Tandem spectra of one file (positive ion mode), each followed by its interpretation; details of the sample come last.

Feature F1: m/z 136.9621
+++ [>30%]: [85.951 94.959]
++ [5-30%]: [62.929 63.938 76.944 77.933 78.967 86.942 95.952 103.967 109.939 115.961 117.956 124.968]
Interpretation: Likely inorganic or metal-containing ion. Estimated probability 0.80. Retention 1.4 min.

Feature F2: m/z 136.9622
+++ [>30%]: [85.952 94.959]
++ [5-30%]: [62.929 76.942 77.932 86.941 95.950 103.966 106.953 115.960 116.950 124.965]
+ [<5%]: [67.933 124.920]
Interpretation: Likely inorganic or metal-containing ion. Estimated probability 0.80. Retention 1.5 min.

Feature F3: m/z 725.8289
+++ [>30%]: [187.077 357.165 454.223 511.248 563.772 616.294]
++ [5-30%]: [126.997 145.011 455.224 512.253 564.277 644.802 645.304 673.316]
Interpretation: Precursor loses C6H10O5 to 563.772. No formula scored well. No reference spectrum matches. Retention 2.1 min.

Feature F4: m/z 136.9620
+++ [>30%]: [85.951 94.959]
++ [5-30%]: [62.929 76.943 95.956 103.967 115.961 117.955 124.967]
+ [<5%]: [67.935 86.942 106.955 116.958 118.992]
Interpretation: Likely inorganic or metal-containing ion. Estimated probability 0.80. Retention 1.4 min.

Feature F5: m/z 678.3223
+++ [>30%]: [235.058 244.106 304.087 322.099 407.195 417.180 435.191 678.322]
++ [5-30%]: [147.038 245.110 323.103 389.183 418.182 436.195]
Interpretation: Ranked ion formulas (unconfirmed): C37H48N3O7S+ (score 0.11, explains 96%). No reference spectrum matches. Retention 1.8 min.

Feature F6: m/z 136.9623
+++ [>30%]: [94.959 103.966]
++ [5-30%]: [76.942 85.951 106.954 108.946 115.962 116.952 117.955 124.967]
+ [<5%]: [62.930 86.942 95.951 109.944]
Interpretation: Likely inorganic or metal-containing ion. Estimated probability 0.80. Retention 1.3 min.

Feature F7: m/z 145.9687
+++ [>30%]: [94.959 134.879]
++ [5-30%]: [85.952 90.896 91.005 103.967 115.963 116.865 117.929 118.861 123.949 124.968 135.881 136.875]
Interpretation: Likely inorganic or metal-containing ion. Estimated probability 0.80. Retention 3.0 min.

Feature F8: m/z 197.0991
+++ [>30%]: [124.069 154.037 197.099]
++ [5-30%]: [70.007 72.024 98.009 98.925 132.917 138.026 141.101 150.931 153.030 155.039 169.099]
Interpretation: Precursor loses C3H9N to 138.026. No formula scored well. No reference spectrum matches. Retention 1.8 min.

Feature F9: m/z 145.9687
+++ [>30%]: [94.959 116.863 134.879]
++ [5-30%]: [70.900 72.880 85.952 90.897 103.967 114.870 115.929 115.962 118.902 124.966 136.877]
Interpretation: Likely inorganic or metal-containing ion. Estimated probability 0.80. Retention 3.4 min.

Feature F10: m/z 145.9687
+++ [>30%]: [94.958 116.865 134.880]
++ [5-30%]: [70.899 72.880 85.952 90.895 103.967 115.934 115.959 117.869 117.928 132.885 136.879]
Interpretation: Likely inorganic or metal-containing ion. Estimated probability 0.80. Retention 3.2 min.

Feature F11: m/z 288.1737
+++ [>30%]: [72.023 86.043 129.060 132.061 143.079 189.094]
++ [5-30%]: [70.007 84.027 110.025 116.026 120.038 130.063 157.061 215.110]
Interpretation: No formula scored well. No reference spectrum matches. Retention 2.4 min.

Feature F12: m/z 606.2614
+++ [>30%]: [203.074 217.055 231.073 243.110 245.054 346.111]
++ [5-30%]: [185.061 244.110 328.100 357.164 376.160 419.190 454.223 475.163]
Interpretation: No formula scored well. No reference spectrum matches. Retention 2.0 min.

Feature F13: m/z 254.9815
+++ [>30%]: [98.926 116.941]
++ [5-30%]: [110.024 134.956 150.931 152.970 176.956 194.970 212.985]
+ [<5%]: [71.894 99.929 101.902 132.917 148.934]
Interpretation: Likely inorganic or metal-containing ion. Estimated probability 0.80. Retention 1.8 min.

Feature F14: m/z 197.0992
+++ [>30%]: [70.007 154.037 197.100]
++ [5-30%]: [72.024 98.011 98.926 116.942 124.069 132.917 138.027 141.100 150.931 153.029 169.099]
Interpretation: No formula scored well. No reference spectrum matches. Retention 1.9 min.

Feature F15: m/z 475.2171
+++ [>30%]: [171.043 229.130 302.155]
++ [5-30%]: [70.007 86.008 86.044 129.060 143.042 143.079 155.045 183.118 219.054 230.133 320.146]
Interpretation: No formula scored well. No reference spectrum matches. Retention 2.8 min.

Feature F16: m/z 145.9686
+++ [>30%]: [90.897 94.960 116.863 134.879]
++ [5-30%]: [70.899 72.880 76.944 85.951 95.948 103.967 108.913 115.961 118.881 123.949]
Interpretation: Likely inorganic or metal-containing ion. Estimated probability 0.80. Retention 3.2 min.

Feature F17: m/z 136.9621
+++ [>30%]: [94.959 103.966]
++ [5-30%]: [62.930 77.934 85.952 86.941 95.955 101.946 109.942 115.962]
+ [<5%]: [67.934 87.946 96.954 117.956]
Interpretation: Likely inorganic or metal-containing ion. Estimated probability 0.80. Retention 1.4 min.

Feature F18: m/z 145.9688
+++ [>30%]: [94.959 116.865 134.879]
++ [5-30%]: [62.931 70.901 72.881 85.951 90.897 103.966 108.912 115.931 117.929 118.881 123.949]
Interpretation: Likely inorganic or metal-containing ion. Estimated probability 0.80. Retention 1.3 min.

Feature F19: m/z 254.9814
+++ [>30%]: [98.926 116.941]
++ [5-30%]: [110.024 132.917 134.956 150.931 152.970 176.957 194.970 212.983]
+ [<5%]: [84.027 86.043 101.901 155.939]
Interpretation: Likely inorganic or metal-containing ion. Estimated probability 0.80. Retention 1.9 min.

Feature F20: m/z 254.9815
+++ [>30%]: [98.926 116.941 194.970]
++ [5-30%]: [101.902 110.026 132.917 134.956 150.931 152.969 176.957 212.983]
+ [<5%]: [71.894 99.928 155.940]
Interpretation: Likely inorganic or metal-containing ion. Estimated probability 0.80. Retention 1.9 min.

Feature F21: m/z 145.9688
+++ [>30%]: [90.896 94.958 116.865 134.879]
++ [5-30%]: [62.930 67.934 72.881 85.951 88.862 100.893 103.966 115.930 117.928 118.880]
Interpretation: Likely inorganic or metal-containing ion. Estimated probability 0.80. Retention 3.4 min.

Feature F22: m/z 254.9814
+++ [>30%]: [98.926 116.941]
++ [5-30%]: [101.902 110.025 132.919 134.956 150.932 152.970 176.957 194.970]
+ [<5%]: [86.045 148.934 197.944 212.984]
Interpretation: Likely inorganic or metal-containing ion. Estimated probability 0.80. Retention 1.8 min.

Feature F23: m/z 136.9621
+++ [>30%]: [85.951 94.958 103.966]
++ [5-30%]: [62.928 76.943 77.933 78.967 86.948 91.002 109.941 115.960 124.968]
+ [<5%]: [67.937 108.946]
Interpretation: Likely inorganic or metal-containing ion. Estimated probability 0.80. Retention 2.0 min.

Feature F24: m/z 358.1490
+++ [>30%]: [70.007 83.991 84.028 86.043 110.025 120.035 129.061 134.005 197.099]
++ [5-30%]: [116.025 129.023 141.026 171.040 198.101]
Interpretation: No formula scored well. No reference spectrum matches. Retention 1.7 min.

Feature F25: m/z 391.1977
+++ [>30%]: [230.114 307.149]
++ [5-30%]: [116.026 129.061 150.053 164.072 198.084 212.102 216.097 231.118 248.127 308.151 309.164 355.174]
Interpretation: Precursor loses 2 H2O to 355.174. No formula scored well. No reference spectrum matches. Retention 1.4 min.

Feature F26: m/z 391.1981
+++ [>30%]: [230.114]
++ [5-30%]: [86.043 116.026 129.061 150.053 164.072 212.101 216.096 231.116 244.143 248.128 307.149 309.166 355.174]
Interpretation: Precursor loses 2 H2O to 355.174. No formula scored well. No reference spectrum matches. Retention 1.4 min.

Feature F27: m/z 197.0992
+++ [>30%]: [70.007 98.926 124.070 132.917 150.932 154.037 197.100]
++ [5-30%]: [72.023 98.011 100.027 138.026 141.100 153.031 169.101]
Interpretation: Precursor loses C3H9N to 138.026. No formula scored well. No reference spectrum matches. Retention 1.8 min.

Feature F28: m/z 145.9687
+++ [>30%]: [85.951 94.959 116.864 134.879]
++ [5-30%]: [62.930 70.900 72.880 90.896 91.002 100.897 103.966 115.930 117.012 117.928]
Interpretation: Likely inorganic or metal-containing ion. Estimated probability 0.80. Retention 1.3 min.

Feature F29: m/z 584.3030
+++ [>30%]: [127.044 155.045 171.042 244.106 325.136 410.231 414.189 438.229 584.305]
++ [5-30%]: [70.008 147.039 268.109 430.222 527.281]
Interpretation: No formula scored well. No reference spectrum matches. Retention 2.0 min.

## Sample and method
Source: Bacteroides thetaiotaomicron
Instrument: impact HD
Preparation in this study: Cultures in diluted BHI, anaerobic, 48 h; extracted with 50% methanol-water; UltiMate 3000 UPLC, Kinetex C18 column (50x2.1 mm, 1.7 um), Maxis Impact Q-TOF, ESI positive mode.
Sample metadata: medium: diluted BHI; time: 48 h; extract: 50% methanol-water; setting: anaerobic; treatment: no supplement (control); strain: VPI-5482
Study: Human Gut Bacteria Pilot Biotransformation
